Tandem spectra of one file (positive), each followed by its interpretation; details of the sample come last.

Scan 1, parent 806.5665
806.567=100% <C44H82NNaO8P+ precursor>
146.981=73% <C2H5NaO4P+>
623.500=56%
747.493=54% <C41H73NaO8P+>
184.073=36%
748.496=26%
624.505=23%
601.522=19% <C42H67NO+•>
749.503=11% <C41H75NaO8P+>
602.519=10%
-> Tentative composition C44H82NNaO8P+. Class: Glycerophospholipids. Retention 600 s.

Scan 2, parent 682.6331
664.624=100% <C42H82NO4+>
280.264=52% <C18H34NO+>
665.629=51%
262.253=42% <C18H32N+>
298.276=36%
646.616=25%
682.639=22% <C42H84NO5+ precursor>
263.239=14%
647.616=13%
281.266=11%
-> C42H84NO5+; most likely C42H83NO5 as [M+H]+. No structure assigned. Class: Sphingolipids. This scan alone may not settle the call. Retention 607 s.

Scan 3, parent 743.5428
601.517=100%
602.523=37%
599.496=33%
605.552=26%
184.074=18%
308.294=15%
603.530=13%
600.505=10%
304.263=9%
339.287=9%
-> Composition C41H77NO8P+; not identified further. Class: Glycerophospholipids. The selected precursor is its M+1 isotope peak. Retention 607 s.

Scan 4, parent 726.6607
708.650=100% <C44H86NO5+>
280.263=66% <C18H34NO+>
709.653=62%
262.252=50% <C18H32N+>
298.272=38% <C18H36NO2+>
690.640=34% <C44H84NO4+>
726.656=30% <C44H88NO6+ precursor>
184.072=21% <C9H12O4+•>
691.646=18%
263.259=17%
-> A weak lead: Cer 44:1;O5, C44H87NO6, [M+H]+. Retention 633 s.

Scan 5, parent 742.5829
603.536=100% <C39H71O4+>
262.252=68% <C18H32N+>
604.542=44%
599.502=39% <C39H67O4+>
601.521=30%
740.518=29%
164.008=25%
544.511=22%
602.524=22% <C39H70O4+•>
600.509=21% <C39H68O4+•>
-> Lipid HexCer 36:2;O3 (C42H79NO9, [M+H]+); chains and positions are not fixed. This scan alone may not settle the call. Retention 635 s.

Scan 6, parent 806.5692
806.567=100% <C44H82NNaO8P+ precursor>
146.981=89% <C2H5NaO4P+>
747.496=63% <C41H73NaO8P+>
623.503=62%
624.505=29%
748.502=29%
601.519=25% <C39H69O4+>
184.073=21%
602.524=11%
749.499=11%
-> Tentative composition C44H82NNaO8P+. Class: Glycerophospholipids. Retention 645 s.

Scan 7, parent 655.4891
655.492=100% <C39H68NaO6+ precursor>
375.250=19%
319.223=9% <C18H32NaO3+>
376.259=5%
337.269=3% <C19H38NaO3+>
-> Tentative composition C39H68NaO6+. Retention 651 s.

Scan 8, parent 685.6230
386.341=100% <C26H44NO+>
384.325=54% <C26H42NO+>
403.369=23% <C26H47N2O+>
387.345=23%
401.353=22% <C26H45N2O+>
667.615=22% <C44H79N2O2+>
385.329=20%
513.261=15%
105.069=10% <C8H9+>
569.311=9%
-> Tentative composition C44H81N2O3+. Retention 667 s.
Possible structures for C44H80N2O3 [M+H]+ (probability): CCCCCCCCCCCCCCCCCC(=O)NCc1cccc(CNC(=O)CCCCCCCCCCC(O)CCCCCC)c1, p=0.26; not listed, p=0.74

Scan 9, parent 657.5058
657.507=100% <C39H70NaO6+ precursor>
321.240=8% <C18H34NaO3+>
377.264=4% <C21H38NaO4+>
-> Tentative composition C39H70NaO6+. Retention 670 s.

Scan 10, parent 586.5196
306.279=100% <C20H36NO+>
307.282=23%
324.289=20% <C20H38NO2+>
325.292=4%
308.284=3%
263.237=2%
245.227=1%
95.085=1%
583.478=1%
-> C38H68NO3+; most likely C38H67NO3 as [M+H]+. No structure assigned. Class: Fatty Acyls. Retention 685 s.
Possible structures for C38H67NO3 [M+H]+ (probability): CCCCCC=CCC=CCCCCCCCC(=O)NCCOC(=O)CCCCCCCC=CCC=CCCCCC (in silico), p=0.17; CCCCCC=CCC=CCCCCCCCC(=O)N(CCO)C(=O)CCCCCCCC=CCC=CCCCCC, p=0.14; not listed, p=0.69

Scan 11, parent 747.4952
603.534=100%
148.997=58% <C2H7NaO4P+>
747.492=43% <C41H73NaO8P+ precursor>
604.542=42%
621.481=39%
622.485=18%
599.508=17%
605.544=15%
467.254=13%
265.255=12%
-> C41H73NaO8P+; most likely C41H73O8P as [M+Na]+. No structure assigned. Class: Glycerophospholipids. Retention 696 s.
Possible structures for C41H73O8P [M+Na]+ (probability): CCCCCC=CCC=CCCCCCCCC(=O)OCC(COP(=O)(O)OCC)OC(=O)CCCCCCCC=CCC=CCCCCC, p=0.30; CCCC=CCC=CCCCCCCCC(=O)OCC(COP(=O)(O)OCC)OC(=O)CCCCCCCCCC=CCC=CCCCCC, p=0.12; CCC=CCC=CCC=CCC=CCCC(=O)OC(COC(=O)CCCCCCCCCCCCCCCCCCC)COP(=O)(O)OCC, p=0.05; CCCCC=CCC=CCCCCCCCC(=O)OCC(COP(=O)(O)OCC)OC(=O)CCCCCCCC=CCC=CCCCCCC, p=0.04; not listed, p=0.49

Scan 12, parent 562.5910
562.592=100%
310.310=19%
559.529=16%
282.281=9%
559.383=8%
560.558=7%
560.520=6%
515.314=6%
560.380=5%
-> Tentative composition C38H76NO+. Retention 707 s.

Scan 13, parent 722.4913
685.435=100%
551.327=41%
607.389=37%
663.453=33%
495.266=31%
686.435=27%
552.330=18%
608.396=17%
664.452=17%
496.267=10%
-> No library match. No confident formula. Retention 712 s.

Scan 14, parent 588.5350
306.280=100% <C20H36NO+>
308.295=79% <C20H38NO+>
324.289=29% <C20H38NO2+>
326.306=29% <C20H40NO2+>
307.285=19%
309.300=18%
310.306=8%
325.290=7%
327.308=6%
308.242=4%
-> C38H70NO3+; most likely C38H69NO3 as [M+H]+. No structure assigned. Retention 715 s.
Possible structures for C38H69NO3 [M+H]+ (probability): CCCCCC=CCC=CCCCCCCCC(=O)NCCOC(=O)CCCCCCCC=CCCCCCCCC (in silico), p=0.14; not listed, p=0.86

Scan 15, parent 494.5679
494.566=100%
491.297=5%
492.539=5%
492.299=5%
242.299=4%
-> Tentative composition C34H72N+. This scan alone may not settle the call. Retention 724 s.

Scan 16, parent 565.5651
310.311=100% <C20H40NO+>
282.279=91% <C18H36NO+>
327.337=32% <C20H43N2O+>
299.305=26% <C18H39N2O+>
311.313=22%
281.294=17% <C18H37N2+>
283.282=17%
309.327=16% <C20H41N2+>
565.566=11% <C36H73N2O2+ precursor>
300.307=6%
-> [M+H]+ of C36H72N2O2; a weak lead is N-[2-(hexadecanoylamino)ethyl]octadecanamide, CCCCCCCCCCCCCCCCCC(=O)NCCNC(=O)CCCCCCCCCCCCCCC or something close to it. Class: Fatty Acyls. Retention 783 s.
Possible structures for C36H72N2O2 [M+H]+ (probability): N-[2-(hexadecanoylamino)ethyl]octadecanamide, CCCCCCCCCCCCCCCCCC(=O)NCCNC(=O)CCCCCCCCCCCCCCC, p=0.64; not listed, p=0.36

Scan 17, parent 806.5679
806.568=100% <C44H82NNaO8P+ precursor>
146.981=74% <C2H5NaO4P+>
623.502=64%
747.495=60% <C41H73NaO8P+>
748.496=30%
624.506=26%
601.519=23% <C39H69O4+>
749.505=11% <C41H75NaO8P+>
602.528=10%
625.511=10%
-> Tentative composition C44H82NNaO8P+. Class: Glycerophospholipids. Retention 788 s.

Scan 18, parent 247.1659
124.087=100% <C6H10N3+>
148.087=28% <C8H10N3+>
165.113=10% <C8H13N4+>
107.061=10%
125.090=8%
189.117=4%
83.062=3%
147.093=2%
202.110=2%
163.089=2%
-> Tentative composition C12H19N6+. Retention 790 s.

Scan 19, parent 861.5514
601.520=100% <C39H69O4+>
602.522=47%
603.530=12% <C39H71O4+>
604.533=5%
283.018=5%
605.550=4%
339.293=3%
599.503=3%
265.250=3%
263.237=3%
-> C45H82O13P+; most likely C45H81O13P as [M+H]+. No structure assigned. Retention 793 s.

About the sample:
Source given for the study: food metagenome
MS platform: maXis
Preparation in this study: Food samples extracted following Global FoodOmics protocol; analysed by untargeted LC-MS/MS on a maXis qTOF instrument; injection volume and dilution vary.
Material: organic rolled oats
Title: GFOP - subsets - Qemistree
Tags: food, global foodomics
Accession: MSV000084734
